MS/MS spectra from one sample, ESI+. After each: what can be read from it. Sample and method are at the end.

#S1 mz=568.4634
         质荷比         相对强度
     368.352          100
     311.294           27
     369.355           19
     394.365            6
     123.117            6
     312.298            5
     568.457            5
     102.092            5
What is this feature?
C33H62NO6+; most likely C33H61NO6 as [M+H]+. No structure assigned. (p = 0.88). It comes off at 532 s.
Possible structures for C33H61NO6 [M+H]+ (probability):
- CCCCCCCCCCCCCCCCCC(=O)OCCN1C(C)(C)CC(OC(=O)CCC(=O)O)CC1(C)C (in silico) (0.22)
- other (0.78)
Peak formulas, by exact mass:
- m/z 568.457 C33H62NO6+ (precursor)
- m/z 394.365 C25H48NO2+ loss of C8H14O4
- m/z 368.352 C23H46NO2+
- m/z 311.294 C20H39O2+
- m/z 123.117 C9H15+
- m/z 102.092 C5H12NO+

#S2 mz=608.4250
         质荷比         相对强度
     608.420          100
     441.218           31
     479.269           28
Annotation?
Tentative composition C36H60NNaO3P+. Another ion of the same compound would help confirm this. It comes off at 715 s.

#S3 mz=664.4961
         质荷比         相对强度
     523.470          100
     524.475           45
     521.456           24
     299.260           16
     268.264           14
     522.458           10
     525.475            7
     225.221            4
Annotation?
A weak lead: PE 30:0, C35H70NO8P, [M+H]+. This scan alone may not settle the call. (p = 0.57). It comes off at 614 s.
Peak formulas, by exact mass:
- m/z 299.260 C18H35O3+
- m/z 268.264 C17H34NO+
- m/z 225.221 C15H29O+

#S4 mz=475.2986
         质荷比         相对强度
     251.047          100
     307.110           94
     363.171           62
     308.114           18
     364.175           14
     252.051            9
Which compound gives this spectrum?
C28H44O4P+; most likely C28H43O4P as [M+H]+. No structure assigned. Class: Organic phosphoric acids and derivatives. (p = 0.90). It comes off at 537 s.
Possible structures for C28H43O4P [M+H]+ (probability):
- bis(2,4-ditert-butylphenyl) hydrogen phosphate, CC(C)(C)c1ccc(OP(=O)(O)Oc2ccc(C(C)(C)C)cc2C(C)(C)C)c(C(C)(C)C)c1 (0.30)
- bis(2,6-ditert-butylphenyl) hydrogen phosphate, CC(C)(C)c1cccc(C(C)(C)C)c1OP(=O)(O)Oc1c(C(C)(C)C)cccc1C(C)(C)C (0.07)
- CC(C)(C)CC(C)(C)c1ccc(OP(=O)(O)Oc2ccc(C(C)(C)CC(C)(C)C)cc2)cc1 (0.04)
- bis(3,5-ditert-butylphenyl) hydrogen phosphate, CC(C)(C)c1cc(OP(=O)(O)Oc2cc(C(C)(C)C)cc(C(C)(C)C)c2)cc(C(C)(C)C)c1 (0.03)
- other (0.56)
Peak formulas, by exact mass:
- m/z 363.171 C20H28O4P+ loss of C8H16
- m/z 307.110 C16H20O4P+ loss of C12H24
- m/z 251.047 C12H12O4P+

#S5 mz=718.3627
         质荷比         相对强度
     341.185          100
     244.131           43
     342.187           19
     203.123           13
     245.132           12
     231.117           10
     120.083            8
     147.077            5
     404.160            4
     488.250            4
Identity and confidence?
Tentative composition C34H52N7O8S+. (p = 0.58). It comes off at 197 s.
Peak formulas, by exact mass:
- m/z 203.123 C9H19N2OS+
- m/z 147.077 C5H11N2O3+
- m/z 120.083 C8H10N+

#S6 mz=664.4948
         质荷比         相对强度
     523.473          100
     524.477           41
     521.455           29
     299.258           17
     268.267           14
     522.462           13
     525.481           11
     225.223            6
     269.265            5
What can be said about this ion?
C35H71NO8P+; most likely C35H70NO8P as [M+H]+. No structure assigned. This scan alone may not settle the call. (p = 0.71). It comes off at 791 s.
Peak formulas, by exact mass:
- m/z 523.473 C33H63O4+ loss of C2H8NO4P
- m/z 522.462 C29H65NO4P+ loss of C6H6O4
- m/z 299.258 C18H35O3+
- m/z 268.267 C17H34NO+
- m/z 225.223 C15H29O+

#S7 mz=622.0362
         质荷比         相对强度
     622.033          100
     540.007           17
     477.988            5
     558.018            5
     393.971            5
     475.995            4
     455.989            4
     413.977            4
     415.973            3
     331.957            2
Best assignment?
Reads as inorganic or metal-containing ion. This scan alone may not settle the call. (p = 0.77). It comes off at 318 s.

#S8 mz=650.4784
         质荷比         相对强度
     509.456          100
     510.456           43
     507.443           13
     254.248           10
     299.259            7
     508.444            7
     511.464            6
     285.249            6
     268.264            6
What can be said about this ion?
C34H69NO8P+; most likely C34H68NO8P as [M+H]+. No structure assigned. This scan alone may not settle the call. (p = 0.79). It comes off at 592 s.
Peak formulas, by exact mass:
- m/z 509.456 C32H61O4+ loss of C2H8NO4P
- m/z 507.443 C32H59O4+ loss of C2H10NO4P
- m/z 299.259 C18H35O3+
- m/z 268.264 C17H34NO+
- m/z 254.248 C16H32NO+

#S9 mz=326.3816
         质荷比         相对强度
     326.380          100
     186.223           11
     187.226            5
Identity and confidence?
Likely Didecyl-dimethylammonium, CCCCCCCCCC[N+](C)(C)CCCCCCCCCC or a close isomer (C22H48N, [M]+). This scan alone may not settle the call. (p = 0.80). It comes off at 490 s.
Possible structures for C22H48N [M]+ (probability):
- Didecyl-dimethylammonium, CCCCCCCCCC[N+](C)(C)CCCCCCCCCC (0.80)
- other (0.20)
Peak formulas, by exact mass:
- m/z 326.380 C22H48N+ (precursor)
- m/z 186.223 C12H28N+ loss of C10H20

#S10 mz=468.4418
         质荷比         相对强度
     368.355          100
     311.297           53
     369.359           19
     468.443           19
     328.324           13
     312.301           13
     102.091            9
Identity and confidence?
[M+H]+ of C29H57NO3; a weak lead is CCCCCCCCCCCCCCCCCC(=O)OCCN1C(C)(C)CC(O)CC1(C)C or something close to it. (p = 0.69). It comes off at 528 s.
Possible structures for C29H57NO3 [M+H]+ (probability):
- CCCCCCCCCCCCCCCCCC(=O)OCCN1C(C)(C)CC(O)CC1(C)C (0.69)
- other (0.31)
Peak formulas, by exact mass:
- m/z 468.443 C29H58NO3+ (precursor)
- m/z 368.355 C23H46NO2+ loss of C6H12O
- m/z 328.324 C20H42NO2+ loss of C9H16O
- m/z 311.297 C20H39O2+ loss of C9H19NO
- m/z 102.091 C5H12NO+

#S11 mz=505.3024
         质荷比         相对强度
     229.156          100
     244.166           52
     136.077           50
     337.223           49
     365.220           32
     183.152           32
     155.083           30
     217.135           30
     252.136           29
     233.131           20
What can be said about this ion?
C26H41N4O6+; most likely C26H40N4O6 as [M+H]+. No structure assigned. (p = 0.83). It comes off at 194 s.
Peak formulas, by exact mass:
- m/z 365.220 C18H29N4O4+ loss of C8H12O2
- m/z 337.223 C17H29N4O3+ loss of C9H12O3
- m/z 252.136 C12H18N3O3+
- m/z 244.166 C11H22N3O3+
- m/z 233.131 C13H17N2O2+
- m/z 229.156 C11H21N2O3+
- m/z 217.135 C13H17N2O+
- m/z 183.152 C10H19N2O+
- m/z 155.083 C7H11N2O2+
- m/z 136.077 C8H10NO+

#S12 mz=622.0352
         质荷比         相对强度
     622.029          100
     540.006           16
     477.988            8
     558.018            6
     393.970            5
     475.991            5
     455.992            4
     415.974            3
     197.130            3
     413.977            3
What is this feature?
Reads as inorganic or metal-containing ion. This scan alone may not settle the call. (p = 0.75). It comes off at 183 s.

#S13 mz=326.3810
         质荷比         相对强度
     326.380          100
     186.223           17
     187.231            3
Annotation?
Likely Didecyl-dimethylammonium, CCCCCCCCCC[N+](C)(C)CCCCCCCCCC or a close isomer (C22H48N, [M]+). This scan alone may not settle the call. (p = 0.83). It comes off at 488 s.
Possible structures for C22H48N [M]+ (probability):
- Didecyl-dimethylammonium, CCCCCCCCCC[N+](C)(C)CCCCCCCCCC (0.83)
- other (0.17)
Peak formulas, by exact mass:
- m/z 326.380 C22H48N+ (precursor)
- m/z 186.223 C12H28N+ loss of C10H20

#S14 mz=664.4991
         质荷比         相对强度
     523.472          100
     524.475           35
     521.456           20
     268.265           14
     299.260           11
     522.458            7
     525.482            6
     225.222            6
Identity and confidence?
Tentative composition C35H71NO8P+. This scan alone may not settle the call. (p = 0.61). It comes off at 648 s.
Peak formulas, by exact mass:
- m/z 523.472 C33H63O4+ loss of C2H8NO4P
- m/z 299.260 C18H35O3+
- m/z 268.265 C17H34NO+
- m/z 225.222 C15H29O+

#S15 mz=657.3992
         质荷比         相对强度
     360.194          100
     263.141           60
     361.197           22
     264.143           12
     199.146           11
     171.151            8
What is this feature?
Likely CC(C)C(N)C(=O)NC(C(=O)NC(C(=O)N1CCCC1C(=O)N1CCCC1C(=O)NC(Cc1ccccc1)C(=O)O)C(C)C)C(C)C or a close isomer (C34H52N6O7, [M+H]+). Class: Polypeptides. (p = 0.72). It comes off at 216 s.
Possible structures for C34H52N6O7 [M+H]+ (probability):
- CC(C)C(N)C(=O)NC(C(=O)NC(C(=O)N1CCCC1C(=O)N1CCCC1C(=O)NC(Cc1ccccc1)C(=O)O)C(C)C)C(C)C (0.72)
- other (0.28)
Peak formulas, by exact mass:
- m/z 263.141 C14H19N2O3+
- m/z 199.146 C10H19N2O2+
- m/z 171.151 C9H19N2O+

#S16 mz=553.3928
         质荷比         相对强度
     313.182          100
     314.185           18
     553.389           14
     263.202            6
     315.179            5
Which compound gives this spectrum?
C30H58NaO5S+; most likely C30H58O5S as [M+Na]+. No structure assigned. (p = 0.71). It comes off at 684 s.
Possible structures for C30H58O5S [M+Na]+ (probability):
- Didodecyl 3,3'-sulphinylbispropionate, CCCCCCCCCCCCOC(=O)CC[S+]([O-])CCC(=O)OCCCCCCCCCCCC (0.37)
- other (0.63)

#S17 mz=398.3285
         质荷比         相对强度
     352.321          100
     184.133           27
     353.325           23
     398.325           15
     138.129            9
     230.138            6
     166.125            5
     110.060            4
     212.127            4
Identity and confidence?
Tentative composition C23H44NO4+. (p = 0.75). It comes off at 437 s.
Peak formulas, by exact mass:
- m/z 398.325 C23H44NO4+ (precursor)
- m/z 352.321 C22H42NO2+ loss of CH2O2
- m/z 230.138 C11H20NO4+ loss of C12H24
- m/z 212.127 C11H18NO3+ loss of C12H26O
- m/z 184.133 C10H18NO2+
- m/z 166.125 C10H16NO+
- m/z 138.129 C9H16N+
- m/z 110.060 C6H8NO+

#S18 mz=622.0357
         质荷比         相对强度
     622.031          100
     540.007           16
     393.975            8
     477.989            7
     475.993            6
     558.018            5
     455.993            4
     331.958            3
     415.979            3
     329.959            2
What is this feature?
Reads as inorganic or metal-containing ion. This scan alone may not settle the call. (p = 0.67). It comes off at 508 s.

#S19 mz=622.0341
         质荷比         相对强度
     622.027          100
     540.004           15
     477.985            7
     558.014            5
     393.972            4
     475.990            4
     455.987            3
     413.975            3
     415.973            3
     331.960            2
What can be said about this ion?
Reads as inorganic or metal-containing ion. This scan alone may not settle the call. (p = 0.78). It comes off at 836 s.

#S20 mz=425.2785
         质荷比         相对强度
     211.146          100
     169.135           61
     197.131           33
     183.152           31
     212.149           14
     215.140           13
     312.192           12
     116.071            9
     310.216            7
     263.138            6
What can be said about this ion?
C21H37N4O5+; most likely C21H36N4O5 as [M+H]+. No structure assigned. This scan alone may not settle the call. (p = 0.79). It comes off at 171 s.
Possible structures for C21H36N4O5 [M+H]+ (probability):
- CC(C)CC(N)C(=O)N1CCCC1C(=O)NC(C(=O)N1CCCC1C(=O)O)C(C)C (in silico) (0.10)
- CCC(C)C(N)C(=O)N1CCCC1C(=O)NC(C(=O)N1CCCC1C(=O)O)C(C)C (in silico) (0.03)
- other (0.87)
Peak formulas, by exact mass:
- m/z 312.192 C15H26N3O4+ loss of C6H11NO
- m/z 310.216 C16H28N3O3+ loss of C5H9NO2
- m/z 215.140 C10H19N2O3+
- m/z 211.146 C11H19N2O2+
- m/z 197.131 C10H17N2O2+
- m/z 183.152 C10H19N2O+
- m/z 169.135 C9H17N2O+
- m/z 116.071 C5H10NO2+

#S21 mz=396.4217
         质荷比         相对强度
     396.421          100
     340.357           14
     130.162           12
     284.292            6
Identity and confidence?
C26H54NO+; most likely C26H53NO as [M+H]+. No structure assigned. It comes off at 725 s.

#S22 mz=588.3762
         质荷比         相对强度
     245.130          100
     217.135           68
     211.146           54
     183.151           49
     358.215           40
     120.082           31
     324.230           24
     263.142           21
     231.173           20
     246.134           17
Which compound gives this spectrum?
[M+H]+ of C31H49N5O6; a weak lead is CCC(C)C(NC(=O)C1CCCN1C(=O)C(N)Cc1ccccc1)C(=O)NC(CC(C)C)C(=O)NC(C(=O)O)C(C)C or something close to it. Class: Polypeptides. (p = 0.52). It comes off at 240 s.
Possible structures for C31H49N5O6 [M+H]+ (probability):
- CCC(C)C(NC(=O)C(NC(=O)C1CCCN1C(=O)C(N)Cc1ccccc1)C(C)CC)C(=O)NC(C(=O)O)C(C)C (0.15)
- CCC(C)C(NC(=O)C1CCCN1C(=O)C(N)Cc1ccccc1)C(=O)NC(CC(C)C)C(=O)NC(C(=O)O)C(C)C (0.04)
- other (0.81)
Peak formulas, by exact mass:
- m/z 358.215 C20H28N3O3+
- m/z 245.130 C14H17N2O2+
- m/z 231.173 C11H23N2O3+
- m/z 217.135 C13H17N2O+
- m/z 211.146 C11H19N2O2+
- m/z 183.151 C10H19N2O+
- m/z 120.082 C8H10N+

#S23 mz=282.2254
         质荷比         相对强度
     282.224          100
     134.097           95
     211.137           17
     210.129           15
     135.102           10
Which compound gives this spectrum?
Tentative composition C17H32NS+. (p = 0.58). It comes off at 555 s.
Peak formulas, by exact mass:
- m/z 282.224 C17H32NS+ (precursor)
- m/z 134.097 C9H12N+ loss of C8H20S

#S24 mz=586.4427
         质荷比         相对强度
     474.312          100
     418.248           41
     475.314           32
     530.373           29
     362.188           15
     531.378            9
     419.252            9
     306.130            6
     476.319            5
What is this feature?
C36H61NO3P+; most likely C36H60NO3P as [M+H]+. No structure assigned. Class: Benzene and substituted derivatives. This scan alone may not settle the call. (p = 0.76). It comes off at 708 s.
Peak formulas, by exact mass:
- m/z 530.373 C32H53NO3P+ loss of C4H8
- m/z 474.312 C28H45NO3P+ loss of C8H16
- m/z 418.248 C24H37NO3P+ loss of C12H24
- m/z 362.188 C20H29NO3P+

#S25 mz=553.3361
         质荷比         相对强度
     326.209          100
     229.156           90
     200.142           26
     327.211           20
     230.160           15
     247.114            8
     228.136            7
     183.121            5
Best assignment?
[M+H]+ of C26H44N6O7; a weak lead is CCC(C)C(NC(=O)C(N)CC(N)=O)C(=O)N1CCCC1C(=O)N1CCCC1C(=O)NC(CC(C)C)C(=O)O or something close to it. Class: Polypeptides. This scan alone may not settle the call. (p = 0.51). It comes off at 189 s.
Possible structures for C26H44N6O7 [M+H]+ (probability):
- CCC(C)C(NC(=O)C(N)CC(N)=O)C(=O)N1CCCC1C(=O)N1CCCC1C(=O)NC(CC(C)C)C(=O)O (0.29)
- CCC(C)C(NC(=O)C1CCCN1C(=O)C1CCCN1C(=O)C(NC(=O)C(N)CC(N)=O)C(C)CC)C(=O)O (in silico) (0.04)
- other (0.67)
Peak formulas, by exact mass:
- m/z 229.156 C11H21N2O3+
- m/z 228.136 C10H18N3O3+

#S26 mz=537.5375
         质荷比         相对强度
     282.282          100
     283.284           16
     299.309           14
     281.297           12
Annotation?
Likely N-[2-(hexadecanoylamino)ethyl]hexadecanamide, CCCCCCCCCCCCCCCC(=O)NCCNC(=O)CCCCCCCCCCCCCCC or a close isomer (C34H68N2O2, [M+H]+). Class: Fatty Acyls. (p = 0.72). It comes off at 702 s.
Possible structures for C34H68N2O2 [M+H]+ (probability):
- N-[2-(hexadecanoylamino)ethyl]hexadecanamide, CCCCCCCCCCCCCCCC(=O)NCCNC(=O)CCCCCCCCCCCCCCC (0.72)
- other (0.28)
Peak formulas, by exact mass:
- m/z 299.309 C18H39N2O+
- m/z 282.282 C18H36NO+
- m/z 281.297 C18H37N2+

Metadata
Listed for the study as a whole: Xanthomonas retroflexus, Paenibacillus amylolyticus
MS platform: microTOF LC
Sample metadata: extract: pooled methanol, butanol and ethyl acetate; time: 24 h; medium: 50% tryptic soy agar
Title: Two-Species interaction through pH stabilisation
Tags: Metabolomics, Bacteria
